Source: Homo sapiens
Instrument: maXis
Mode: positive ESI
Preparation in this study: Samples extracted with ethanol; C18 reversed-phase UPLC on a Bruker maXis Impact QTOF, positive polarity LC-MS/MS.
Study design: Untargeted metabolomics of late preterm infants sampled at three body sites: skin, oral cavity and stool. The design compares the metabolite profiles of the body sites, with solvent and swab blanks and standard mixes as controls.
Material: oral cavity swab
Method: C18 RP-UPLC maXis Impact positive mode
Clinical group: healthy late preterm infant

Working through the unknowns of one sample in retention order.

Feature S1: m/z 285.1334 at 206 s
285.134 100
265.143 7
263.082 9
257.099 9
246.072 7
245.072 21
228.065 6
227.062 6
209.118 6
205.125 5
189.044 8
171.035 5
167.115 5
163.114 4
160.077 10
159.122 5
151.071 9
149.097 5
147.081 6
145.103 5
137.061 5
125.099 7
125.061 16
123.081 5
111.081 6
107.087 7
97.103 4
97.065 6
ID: Composition C12H22NaO6+; not identified further. This ion alone may not settle the call.
Fragment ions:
- 285.134 precursor
- 257.099 C10H18NaO6+ (loss of C2H4)
- 163.114 C11H15O+
- 149.097 C10H13O+
- 147.081 C10H11O+
- 145.103 C11H13+
- 137.061 C8H9O2+
- 125.061 C7H9O2+
- 123.081 C8H11O+
- 111.081 C7H11O+
- 107.087 C8H11+
- 97.103 C7H13+
- 97.065 C6H9O+

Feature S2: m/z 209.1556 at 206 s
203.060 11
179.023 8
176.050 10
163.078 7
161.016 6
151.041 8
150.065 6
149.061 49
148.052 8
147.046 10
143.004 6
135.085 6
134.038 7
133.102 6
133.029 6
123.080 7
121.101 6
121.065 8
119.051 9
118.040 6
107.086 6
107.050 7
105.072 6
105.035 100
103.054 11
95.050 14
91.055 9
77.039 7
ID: Composition C13H21O2+; not identified further. This scan alone may not settle the call.
Fragment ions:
- 133.102 C10H13+ (loss of C3H8O2)
- 123.080 C8H11O+ (loss of C5H10O)
- 121.101 C9H13+ (loss of C4H8O2)
- 121.065 C8H9O+ (loss of C5H12O)
- 107.086 C8H11+
- 107.050 C7H7O+
- 105.072 C8H9+
- 105.035 C7H5O+
- 103.054 C8H7+
- 95.050 C6H7O+
- 91.055 C7H7+
- 77.039 C6H5+

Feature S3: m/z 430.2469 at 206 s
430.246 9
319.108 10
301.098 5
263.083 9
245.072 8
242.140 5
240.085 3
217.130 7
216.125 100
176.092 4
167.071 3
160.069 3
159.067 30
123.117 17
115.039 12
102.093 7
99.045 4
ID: [M+H]+ of C21H35NO8, probably COC(=O)CCC(=O)OCCN1C(C)(C)CC(OC(=O)CCC(=O)OC)CC1(C)C. This scan alone may not settle the call.
Fragment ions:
- 430.246 precursor
- 242.140 C12H20NO4+
- 216.125 C10H18NO4+
- 159.067 C7H11O4+ (*CCOC(=O)CCC(=O)OC)
- 123.117 C9H15+
- 115.039 C5H7O3+ (*C(=O)CCC(=O)OC)
- 102.093 C5H12NO+
- 99.045 C5H7O2+
Chance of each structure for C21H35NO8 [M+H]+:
- 72% COC(=O)CCC(=O)OCCN1C(C)(C)CC(OC(=O)CCC(=O)OC)CC1(C)C
- 28% something else

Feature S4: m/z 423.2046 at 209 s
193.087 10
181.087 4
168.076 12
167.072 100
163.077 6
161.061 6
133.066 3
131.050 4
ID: C22H31O8+; most likely C22H30O8 as [M+H]+. No structure assigned. This scan alone may not settle the call.
Fragment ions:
- 193.087 C11H13O3+
- 181.087 C10H13O3+
- 167.072 C9H11O3+
- 163.077 C10H11O2+
- 161.061 C10H9O2+
Chance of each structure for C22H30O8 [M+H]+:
- 46% 5,5'-Dimethoxysecoisolariciresinol, COc1cc(CC(CO)C(CO)Cc2cc(OC)c(O)c(OC)c2)cc(OC)c1O
- 3% COc1cc(CC(O)C(O)CC(O)CCc2cc(OC)c(O)c(OC)c2)ccc1O
- 51% something else

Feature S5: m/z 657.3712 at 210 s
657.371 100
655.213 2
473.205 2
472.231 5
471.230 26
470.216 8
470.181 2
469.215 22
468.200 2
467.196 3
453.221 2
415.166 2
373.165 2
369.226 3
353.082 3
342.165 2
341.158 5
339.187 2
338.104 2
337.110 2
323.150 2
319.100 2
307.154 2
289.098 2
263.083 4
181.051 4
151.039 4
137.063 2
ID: Best ion formula, uncertain: C28H58NaO15+. This ion alone may not settle the call.

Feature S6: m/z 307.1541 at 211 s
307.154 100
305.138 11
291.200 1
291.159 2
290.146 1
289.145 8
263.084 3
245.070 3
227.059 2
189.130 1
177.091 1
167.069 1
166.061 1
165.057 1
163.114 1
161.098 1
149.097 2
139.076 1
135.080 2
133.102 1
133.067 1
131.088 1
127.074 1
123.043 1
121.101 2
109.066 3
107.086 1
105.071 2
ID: Best ion formula, uncertain: C17H23O5+.
Fragment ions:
- 307.154 precursor
- 289.145 C17H21O4+ (loss of H2O)
- 189.130 C13H17O+
- 177.091 C11H13O2+
- 165.057 C9H9O3+
- 163.114 C11H15O+
- 161.098 C11H13O+
- 149.097 C10H13O+
- 139.076 C8H11O2+
- 135.080 C9H11O+
- 133.102 C10H13+
- 133.067 C9H9O+
- 131.088 C10H11+
- 127.074 C7H11O2+
- 123.043 C7H7O2+
- 121.101 C9H13+
- 109.066 C7H9O+
- 107.086 C8H11+
- 105.071 C8H9+

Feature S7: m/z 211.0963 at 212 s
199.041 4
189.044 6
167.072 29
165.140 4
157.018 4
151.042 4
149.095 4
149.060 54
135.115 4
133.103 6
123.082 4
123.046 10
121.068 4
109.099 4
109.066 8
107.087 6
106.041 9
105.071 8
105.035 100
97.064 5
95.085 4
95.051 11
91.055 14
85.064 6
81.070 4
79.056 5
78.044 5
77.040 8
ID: C11H15O4+; most likely C11H14O4 as [M+H]+. No structure assigned. Class: Benzene and substituted derivatives.
Fragment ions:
- 167.072 C9H11O3+ (loss of C2H4O)
- 151.042 C8H7O3+ (loss of C3H8O)
- 149.060 C9H9O2+ (loss of C2H6O2)
- 133.103 C10H13+ (loss of CH2O4)
- 123.082 C8H11O+ (loss of C3H4O3)
- 123.046 C7H7O2+ (loss of C4H8O2)
- 109.066 C7H9O+
- 107.087 C8H11+
- 105.071 C8H9+
- 105.035 C7H5O+
- 97.064 C6H9O+
- 95.051 C6H7O+
- 91.055 C7H7+
- 85.064 C5H9O+
- 79.056 C6H7+
- 77.040 C6H5+
Chance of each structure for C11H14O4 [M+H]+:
- 44% 2-(2-Hydroxyethoxy)ethyl benzoate, O=C(OCCOCCO)c1ccccc1
- 11% 2-(1-hydroxyethoxy)ethyl benzoate, CC(O)OCCOC(=O)c1ccccc1
- 45% something else

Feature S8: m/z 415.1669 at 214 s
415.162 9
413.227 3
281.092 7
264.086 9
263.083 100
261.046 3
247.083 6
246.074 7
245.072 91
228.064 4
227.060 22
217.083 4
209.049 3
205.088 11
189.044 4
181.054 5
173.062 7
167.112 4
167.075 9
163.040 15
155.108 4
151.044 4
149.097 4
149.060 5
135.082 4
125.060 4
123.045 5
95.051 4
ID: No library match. Formula candidates: C22H27N2O4S+, score 0.15.

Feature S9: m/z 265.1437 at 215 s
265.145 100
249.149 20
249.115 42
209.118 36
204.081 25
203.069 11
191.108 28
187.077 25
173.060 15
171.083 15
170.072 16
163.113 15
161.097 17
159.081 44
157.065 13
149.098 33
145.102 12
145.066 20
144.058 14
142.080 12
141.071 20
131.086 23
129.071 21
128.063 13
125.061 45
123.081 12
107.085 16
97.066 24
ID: C13H22NaO4+; most likely C13H22O4 as [M+Na]+. No structure assigned. This scan alone may not settle the call.
Fragment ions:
- 265.145 precursor
- 163.113 C11H15O+
- 161.097 C11H13O+
- 159.081 C11H11O+
- 149.098 C10H13O+
- 145.102 C11H13+
- 145.066 C10H9O+
- 141.071 C11H9+
- 129.071 C10H9+
- 125.061 C7H9O2+
- 123.081 C8H11O+
- 97.066 C6H9O+

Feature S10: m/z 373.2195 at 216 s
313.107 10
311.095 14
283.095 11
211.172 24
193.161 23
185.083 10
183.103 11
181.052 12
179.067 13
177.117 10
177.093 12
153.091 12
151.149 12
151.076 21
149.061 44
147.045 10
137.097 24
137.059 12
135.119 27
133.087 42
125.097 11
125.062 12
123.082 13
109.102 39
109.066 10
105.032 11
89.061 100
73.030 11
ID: C19H33O7+; most likely C19H32O7 as [M+H]+. No structure assigned. Class: Fatty Acyls. This scan alone may not settle the call.
Fragment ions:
- 211.172 C13H23O2+
- 193.161 C13H21O+
- 185.083 C9H13O4+
- 183.103 C10H15O3+
- 181.052 C9H9O4+
- 177.093 C11H13O2+
- 153.091 C9H13O2+
- 151.149 C11H19+
- 151.076 C9H11O2+
- 149.061 C9H9O2+
- 147.045 C9H7O2+
- 137.097 C9H13O+
- 137.059 C8H9O2+
- 135.119 C10H15+
- 133.087 C6H13O3+
- 125.097 C8H13O+
- 125.062 C7H9O2+
- 123.082 C8H11O+
- 109.102 C8H13+
- 109.066 C7H9O+
- 89.061 C4H9O2+
- 73.030 C3H5O2+
Chance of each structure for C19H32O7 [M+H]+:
- 10% CC1=CC(=O)CC(C)(C)C1CCC(C)OC1OC(CO)C(O)C(O)C1O
- 90% something else

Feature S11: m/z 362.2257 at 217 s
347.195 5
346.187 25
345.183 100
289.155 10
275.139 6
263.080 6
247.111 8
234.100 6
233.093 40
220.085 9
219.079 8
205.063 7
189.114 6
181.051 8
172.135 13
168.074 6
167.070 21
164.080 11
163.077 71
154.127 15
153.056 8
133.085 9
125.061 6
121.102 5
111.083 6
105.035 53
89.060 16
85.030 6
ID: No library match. No confident formula. By mass alone: 89.060 C4H9O2+, 85.030 C4H5O2+. Possible markers: 89.060 (polyethylene glycol unit).

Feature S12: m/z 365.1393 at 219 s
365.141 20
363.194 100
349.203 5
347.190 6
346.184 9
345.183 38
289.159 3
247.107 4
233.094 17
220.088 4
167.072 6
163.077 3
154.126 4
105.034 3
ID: Best ion formula, uncertain: C20H22NaO5+. This scan alone may not settle the call. Some main peaks are unassigned, so the spectrum may be mixed.

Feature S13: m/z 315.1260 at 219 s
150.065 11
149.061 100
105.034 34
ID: Likely Diethylene glycol dibenzoate, O=C(OCCOCCOC(=O)c1ccccc1)c1ccccc1 or a close isomer (C18H18O5, [M+H]+).
Fragment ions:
- 149.061 C9H9O2+
- 105.034 C7H5O+
Chance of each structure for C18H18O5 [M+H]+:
- 48% Diethylene glycol dibenzoate, O=C(OCCOCCOC(=O)c1ccccc1)c1ccccc1
- 52% something else

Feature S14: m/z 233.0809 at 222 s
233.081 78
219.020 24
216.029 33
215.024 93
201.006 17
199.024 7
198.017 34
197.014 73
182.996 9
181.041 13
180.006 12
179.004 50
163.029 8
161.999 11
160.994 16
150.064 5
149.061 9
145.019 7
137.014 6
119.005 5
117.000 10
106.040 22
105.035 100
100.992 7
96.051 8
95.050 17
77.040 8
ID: Composition C11H14NaO4+; not identified further. This ion alone may not settle the call. Some main peaks are unassigned, so the spectrum may be mixed.

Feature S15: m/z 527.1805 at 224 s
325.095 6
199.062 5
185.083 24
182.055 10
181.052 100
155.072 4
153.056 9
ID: Tentatively COc1cc(C(=O)OCC2OC(Oc3cc(OC)c(OC)c(OC)c3)C(O)C(O)C2O)cc(OC)c1O or a related isomer (C24H30O13, [M+H]+). Class: Tannins.
Fragment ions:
- 325.095 C15H17O8+
- 199.062 C9H11O5+
- 185.083 C9H13O4+
- 181.052 C9H9O4+
- 153.056 C8H9O3+
Chance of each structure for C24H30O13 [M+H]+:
- 12% COc1cc(C(=O)OCC2OC(Oc3cc(OC)c(OC)c(OC)c3)C(O)C(O)C2O)cc(OC)c1O
- 4% COc1cc(OC)c(OC2OC(COC(=O)c3cc(OC)c(O)c(OC)c3)C(O)C(O)C2O)c(OC)c1 (in silico)
- 84% something else

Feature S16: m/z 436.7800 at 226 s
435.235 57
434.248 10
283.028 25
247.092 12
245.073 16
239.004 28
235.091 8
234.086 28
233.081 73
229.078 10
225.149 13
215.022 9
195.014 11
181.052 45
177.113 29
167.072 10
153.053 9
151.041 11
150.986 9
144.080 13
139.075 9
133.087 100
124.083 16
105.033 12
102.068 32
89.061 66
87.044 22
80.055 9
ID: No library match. No confident formula. By mass alone: 89.061 C4H9O2+, 87.044 C4H7O2+. Possible markers: 89.061 (polyethylene glycol unit).

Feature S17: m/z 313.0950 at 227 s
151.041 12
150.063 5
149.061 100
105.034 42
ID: C14H17O8+; most likely C14H16O8 as [M+H]+. No structure assigned.
Fragment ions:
- 151.041 C8H7O3+
- 149.061 C9H9O2+
- 105.034 C7H5O+

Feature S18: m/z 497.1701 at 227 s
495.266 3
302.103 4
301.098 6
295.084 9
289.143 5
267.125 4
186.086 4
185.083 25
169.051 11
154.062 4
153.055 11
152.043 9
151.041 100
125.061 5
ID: Tentatively COc1cc(C(=O)OCC2OC(Oc3cc(OC)c(OC)c(OC)c3)C(O)C(O)C2O)ccc1O or a related isomer (C23H28O12, [M+H]+). Class: Tannins.
Fragment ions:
- 295.084 C14H15O7+
- 289.143 C17H21O4+
- 185.083 C9H13O4+
- 169.051 C8H9O4+
- 153.055 C8H9O3+
- 151.041 C8H7O3+
- 125.061 C7H9O2+
Chance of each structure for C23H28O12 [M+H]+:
- 51% COc1cc(C(=O)OCC2OC(Oc3cc(OC)c(OC)c(OC)c3)C(O)C(O)C2O)ccc1O
- 49% something else

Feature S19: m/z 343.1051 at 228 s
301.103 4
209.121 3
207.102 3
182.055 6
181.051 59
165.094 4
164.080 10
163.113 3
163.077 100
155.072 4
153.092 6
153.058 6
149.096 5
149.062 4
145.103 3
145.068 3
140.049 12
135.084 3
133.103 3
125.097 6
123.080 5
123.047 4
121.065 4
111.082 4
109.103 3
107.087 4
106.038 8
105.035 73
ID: Tentatively COc1cc(C(=O)OCC2OC(O)C(O)C(O)C2O)cc(OC)c1O or a related isomer (C15H20O10, [M+H-H2O]+).
Fragment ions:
- 181.051 C9H9O4+
- 163.077 C10H11O2+
- 155.072 C8H11O3+
- 153.092 C9H13O2+
- 149.096 C10H13O+
- 125.097 C8H13O+
- 123.080 C8H11O+
- 123.047 C7H7O2+
- 121.065 C8H9O+
- 105.035 C7H5O+
Chance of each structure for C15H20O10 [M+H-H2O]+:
- 29% COc1cc(C(=O)OCC2OC(O)C(O)C(O)C2O)cc(OC)c1O
- 8% Benzoic acid + 1O, 2MeO, O-Hex, COc1cc(C(=O)OC2OC(CO)C(O)C(O)C2O)cc(OC)c1O
- 5% COc1cc(C(=O)OC2C(O)OC(CO)C(O)C2O)cc(OC)c1O
- 4% COc1cc(C(=O)OC2C(O)C(O)OC(CO)C2O)cc(OC)c1O (in silico)
- 54% something else
